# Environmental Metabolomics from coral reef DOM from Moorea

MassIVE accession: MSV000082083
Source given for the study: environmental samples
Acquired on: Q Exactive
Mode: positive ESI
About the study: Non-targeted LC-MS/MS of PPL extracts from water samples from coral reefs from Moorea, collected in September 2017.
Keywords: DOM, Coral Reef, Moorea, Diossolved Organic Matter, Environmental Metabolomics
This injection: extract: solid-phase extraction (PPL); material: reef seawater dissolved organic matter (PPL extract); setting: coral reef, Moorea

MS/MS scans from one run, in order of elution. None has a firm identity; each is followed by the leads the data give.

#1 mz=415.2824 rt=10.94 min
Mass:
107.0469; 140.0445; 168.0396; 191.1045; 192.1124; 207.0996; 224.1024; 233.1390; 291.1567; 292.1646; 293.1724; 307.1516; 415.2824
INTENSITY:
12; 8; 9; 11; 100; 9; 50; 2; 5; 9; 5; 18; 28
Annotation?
Best ion formula, uncertain: C21H44KO5+. This ion alone may not settle the call. Much of the strong signal is not assigned to this ion.

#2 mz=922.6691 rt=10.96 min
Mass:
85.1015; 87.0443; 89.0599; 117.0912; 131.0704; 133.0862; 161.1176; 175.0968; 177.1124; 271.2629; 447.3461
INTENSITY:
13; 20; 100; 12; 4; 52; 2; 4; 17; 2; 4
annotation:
C6H13+; C4H7O2+; C4H9O2+; C6H13O2+; C6H11O3+; C6H13O3+; -; C8H15O4+; C8H17O4+; -; C28H47O4+
Identity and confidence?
C45H96NO17+; most likely C45H92O17 as [M+NH4]+. No structure assigned. Class: Organooxygen compounds.
Possible structures for C45H92O17 [M+NH4]+ (probability): CCCCCCCCCCCCCOCCOCCOCCOCCOCCOCCOCCOCCOCCOCCOCCOCCOCCOCCOCCOCCO 0.41 | CC(C)CCCCCCCCCCOCCOCCOCCOCCOCCOCCOCCOCCOCCOCCOCCOCCOCCOCCOCCOCCO 0.03 | not listed 0.56

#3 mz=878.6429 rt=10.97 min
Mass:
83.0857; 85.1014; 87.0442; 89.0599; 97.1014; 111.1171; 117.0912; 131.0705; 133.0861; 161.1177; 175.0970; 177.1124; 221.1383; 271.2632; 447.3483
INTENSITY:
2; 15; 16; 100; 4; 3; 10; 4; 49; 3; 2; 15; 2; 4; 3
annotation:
-; C6H13+; C4H7O2+; C4H9O2+; -; -; C6H13O2+; C6H11O3+; C6H13O3+; -; -; C8H17O4+; -; -; -
What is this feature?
[M+NH4]+ of C43H88O16; a weak lead is CCCCCCCCCCCCCOCCOCCOCCOCCOCCOCCOCCOCCOCCOCCOCCOCCOCCOCCOCCO or something close to it.
Possible structures for C43H88O16 [M+NH4]+ (probability): CCCCCCCCCCCCCOCCOCCOCCOCCOCCOCCOCCOCCOCCOCCOCCOCCOCCOCCOCCO 0.14 | not listed 0.86
